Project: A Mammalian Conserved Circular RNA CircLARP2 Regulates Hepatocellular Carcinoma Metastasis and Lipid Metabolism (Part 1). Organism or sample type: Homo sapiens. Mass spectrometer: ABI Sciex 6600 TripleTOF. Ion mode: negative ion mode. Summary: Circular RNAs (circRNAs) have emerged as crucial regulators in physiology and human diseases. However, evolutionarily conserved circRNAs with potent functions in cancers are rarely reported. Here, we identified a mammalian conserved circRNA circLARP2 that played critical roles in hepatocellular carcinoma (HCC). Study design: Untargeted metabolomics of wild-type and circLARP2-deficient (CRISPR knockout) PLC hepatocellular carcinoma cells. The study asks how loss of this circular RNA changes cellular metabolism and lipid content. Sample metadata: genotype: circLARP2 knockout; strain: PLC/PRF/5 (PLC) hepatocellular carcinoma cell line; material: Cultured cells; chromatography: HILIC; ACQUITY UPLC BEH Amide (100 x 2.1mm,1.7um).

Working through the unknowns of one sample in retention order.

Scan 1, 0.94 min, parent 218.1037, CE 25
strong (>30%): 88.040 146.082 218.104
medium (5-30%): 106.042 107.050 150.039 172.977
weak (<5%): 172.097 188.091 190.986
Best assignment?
Likely pantothenic acid, CC(C)(CO)C(O)C(=O)NCCC(=O)O (C9H17NO5, [M-H]-).

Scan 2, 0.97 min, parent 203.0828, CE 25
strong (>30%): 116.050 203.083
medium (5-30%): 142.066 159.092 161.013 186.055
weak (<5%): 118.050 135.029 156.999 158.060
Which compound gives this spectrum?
Precursor loses NH3 to 186.055, CO2 to 159.092. No confident formula. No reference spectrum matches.

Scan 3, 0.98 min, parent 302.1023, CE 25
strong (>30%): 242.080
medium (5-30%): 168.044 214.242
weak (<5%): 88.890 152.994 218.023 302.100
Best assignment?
Likely Glycero-3-phosphocholine, C[N+](C)(C)CCOP(=O)([O-])OCC(O)CO (C8H20NO6P, [M+HCOO]-).
Peak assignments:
  302.100 = C9H21NO8P- (precursor)
  242.080 = C7H17NO6P- (piece *[N+](C)(C)CCOP(=O)([O-])OCC(O)CO)
  168.044 = C4H11NO4P-
Structure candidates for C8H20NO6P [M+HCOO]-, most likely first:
  Glycero-3-phosphocholine, C[N+](C)(C)CCOP(=O)([O-])OCC(O)CO (73%)
  not listed (27%)

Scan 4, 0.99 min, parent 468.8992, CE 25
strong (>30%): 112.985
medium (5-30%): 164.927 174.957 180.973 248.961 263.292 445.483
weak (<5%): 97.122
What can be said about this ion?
Probably not a sample metabolite as such: salt cluster ion, C7H3O10F6Na3K-.

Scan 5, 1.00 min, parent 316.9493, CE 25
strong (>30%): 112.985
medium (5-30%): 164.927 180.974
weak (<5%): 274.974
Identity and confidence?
Likely inorganic or metal-containing ion.

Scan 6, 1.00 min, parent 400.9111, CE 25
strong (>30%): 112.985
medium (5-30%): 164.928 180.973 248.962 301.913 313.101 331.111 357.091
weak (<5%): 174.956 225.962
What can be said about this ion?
Likely inorganic or metal-containing ion.

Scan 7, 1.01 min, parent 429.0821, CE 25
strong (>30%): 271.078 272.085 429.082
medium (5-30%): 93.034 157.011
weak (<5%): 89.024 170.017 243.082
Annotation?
[M-H]- of C25H18O5S; a weak lead is O=C1C=CC(=C(c2ccc(O)cc2)c2ccccc2S(=O)(=O)Oc2ccccc2)C=C1 or something close to it.
Peak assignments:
  429.082 = C25H17O5S- (precursor)
  272.085 = C19H12O2-•
  271.078 = C19H11O2-
  243.082 = C18H11O-
Structure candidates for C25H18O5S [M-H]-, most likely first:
  O=C1C=CC(=C(c2ccc(O)cc2)c2ccccc2S(=O)(=O)Oc2ccccc2)C=C1 (42%)
  O=S1(=O)OC(c2ccc(O)cc2)(c2ccc(O)cc2)c2cccc(-c3ccccc3)c21 (in silico) (3%)
  O=S(=O)(O)c1ccc2c(c1)C(c1ccc(O)cc1)(c1ccc(O)cc1)c1ccccc1-2 (in silico) (3%)
  not listed (52%)

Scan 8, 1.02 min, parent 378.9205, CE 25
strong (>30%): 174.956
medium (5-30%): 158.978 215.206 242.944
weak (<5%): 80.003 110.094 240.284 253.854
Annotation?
Likely inorganic or metal-containing ion. This scan alone may not settle the call.

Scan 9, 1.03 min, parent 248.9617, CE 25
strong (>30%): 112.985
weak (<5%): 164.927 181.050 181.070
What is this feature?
Likely inorganic or metal-containing ion. This scan alone may not settle the call. The spectrum may be mixed.

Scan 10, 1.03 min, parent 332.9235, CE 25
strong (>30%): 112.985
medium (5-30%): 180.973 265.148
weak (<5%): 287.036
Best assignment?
Likely inorganic or metal-containing ion.

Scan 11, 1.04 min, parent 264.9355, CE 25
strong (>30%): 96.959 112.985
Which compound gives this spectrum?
Probably not a sample metabolite as such: salt cluster ion, C4H4O8Na2K-. This scan alone may not settle the call. The spectrum may be mixed.

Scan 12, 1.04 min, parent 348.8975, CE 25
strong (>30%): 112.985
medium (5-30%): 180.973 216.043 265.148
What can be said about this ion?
Likely inorganic or metal-containing ion.

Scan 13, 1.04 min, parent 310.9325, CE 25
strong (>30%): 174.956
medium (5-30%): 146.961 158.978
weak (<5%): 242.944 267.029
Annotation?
Likely inorganic or metal-containing ion.

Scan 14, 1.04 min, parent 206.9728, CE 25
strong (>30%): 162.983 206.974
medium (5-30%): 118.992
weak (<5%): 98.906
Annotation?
Ion formula probably C4F5O4-.
Peak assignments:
  206.974 = C4F5O4- (precursor)
  162.983 = C3F5O2- loss of CO2
  118.992 = C2F5- loss of C2O4
Structure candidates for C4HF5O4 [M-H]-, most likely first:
  2,2,3,3-tetrafluoro-4-fluorooxy-4-oxobutanoic acid, O=C(O)C(F)(F)C(F)(F)C(=O)OF (6%)
  O=C(O)OC(=O)C(F)(F)C(F)(F)F (in silico) (5%)
  not listed (89%)

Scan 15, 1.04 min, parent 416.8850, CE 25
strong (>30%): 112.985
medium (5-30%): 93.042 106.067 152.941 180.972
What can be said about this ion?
Likely inorganic or metal-containing ion.

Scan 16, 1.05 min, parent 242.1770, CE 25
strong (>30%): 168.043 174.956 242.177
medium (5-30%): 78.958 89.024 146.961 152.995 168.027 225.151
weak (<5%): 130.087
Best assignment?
Composition C13H24NO3-; not identified further. This scan alone may not settle the call. The spectrum may be mixed.

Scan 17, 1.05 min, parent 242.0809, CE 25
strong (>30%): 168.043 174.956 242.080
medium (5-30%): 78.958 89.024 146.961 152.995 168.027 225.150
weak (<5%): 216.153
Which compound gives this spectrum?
Ion formula probably C7H17NO6P-. Another ion of the same compound would help confirm this.

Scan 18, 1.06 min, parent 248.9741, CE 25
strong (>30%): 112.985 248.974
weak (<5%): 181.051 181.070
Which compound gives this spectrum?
Likely inorganic or metal-containing ion. The spectrum may be mixed.

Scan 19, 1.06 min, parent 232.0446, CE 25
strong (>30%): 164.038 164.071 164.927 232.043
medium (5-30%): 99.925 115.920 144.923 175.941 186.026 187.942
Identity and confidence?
Likely inorganic or metal-containing ion. The spectrum may be mixed.

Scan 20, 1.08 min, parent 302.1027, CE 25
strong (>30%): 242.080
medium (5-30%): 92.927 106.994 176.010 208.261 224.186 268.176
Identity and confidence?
[M+HCOO]- of C8H20NO6P; best candidate, uncertain: Glycero-3-phosphocholine, C[N+](C)(C)CCOP(=O)([O-])OCC(O)CO. This scan alone may not settle the call.
Peak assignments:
  242.080 = C7H17NO6P- loss of C2H4O2
Structure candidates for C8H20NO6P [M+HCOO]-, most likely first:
  Glycero-3-phosphocholine, C[N+](C)(C)CCOP(=O)([O-])OCC(O)CO (67%)
  not listed (33%)

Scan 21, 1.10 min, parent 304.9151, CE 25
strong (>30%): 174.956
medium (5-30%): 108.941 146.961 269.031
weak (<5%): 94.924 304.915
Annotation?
Likely inorganic or metal-containing ion.

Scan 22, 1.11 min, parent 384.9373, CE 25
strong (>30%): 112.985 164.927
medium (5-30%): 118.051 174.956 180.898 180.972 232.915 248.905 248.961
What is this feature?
Likely inorganic or metal-containing ion.

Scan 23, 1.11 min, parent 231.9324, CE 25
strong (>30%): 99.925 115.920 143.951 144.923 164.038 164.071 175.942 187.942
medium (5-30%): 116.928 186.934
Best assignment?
Likely inorganic or metal-containing ion.

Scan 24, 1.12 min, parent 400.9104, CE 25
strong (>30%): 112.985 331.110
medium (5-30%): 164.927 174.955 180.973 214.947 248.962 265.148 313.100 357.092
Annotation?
Likely inorganic or metal-containing ion. The spectrum may be mixed.

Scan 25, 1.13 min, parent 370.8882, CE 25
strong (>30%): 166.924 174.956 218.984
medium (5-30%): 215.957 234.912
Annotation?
Likely inorganic or metal-containing ion. The spectrum may be mixed.

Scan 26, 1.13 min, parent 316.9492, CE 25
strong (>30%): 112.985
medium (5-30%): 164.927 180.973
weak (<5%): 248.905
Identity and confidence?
Likely inorganic or metal-containing ion.

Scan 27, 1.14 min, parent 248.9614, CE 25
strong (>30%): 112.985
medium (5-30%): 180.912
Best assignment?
Likely inorganic or metal-containing ion. This scan alone may not settle the call. The spectrum may be mixed.

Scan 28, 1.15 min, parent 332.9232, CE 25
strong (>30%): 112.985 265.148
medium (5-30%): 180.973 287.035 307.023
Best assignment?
Likely inorganic or metal-containing ion. This scan alone may not settle the call.

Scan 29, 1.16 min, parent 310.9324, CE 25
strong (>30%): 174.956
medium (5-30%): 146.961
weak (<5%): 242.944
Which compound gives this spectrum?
Likely inorganic or metal-containing ion. The spectrum may be mixed.

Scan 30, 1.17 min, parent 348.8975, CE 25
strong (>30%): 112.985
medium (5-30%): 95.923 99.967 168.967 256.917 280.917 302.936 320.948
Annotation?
Likely inorganic or metal-containing ion.

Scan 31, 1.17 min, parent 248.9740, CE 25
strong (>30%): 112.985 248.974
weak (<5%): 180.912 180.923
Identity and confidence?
Likely inorganic or metal-containing ion. This scan alone may not settle the call. The spectrum may be mixed.

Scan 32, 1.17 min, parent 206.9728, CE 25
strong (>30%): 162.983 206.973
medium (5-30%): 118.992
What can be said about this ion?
Likely inorganic or metal-containing ion.

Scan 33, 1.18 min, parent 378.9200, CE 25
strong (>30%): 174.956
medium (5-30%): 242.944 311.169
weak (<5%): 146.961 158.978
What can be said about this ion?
Likely inorganic or metal-containing ion.

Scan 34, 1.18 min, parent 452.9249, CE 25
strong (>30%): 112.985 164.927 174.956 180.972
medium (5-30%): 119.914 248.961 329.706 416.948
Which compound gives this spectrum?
Likely inorganic or metal-containing ion.
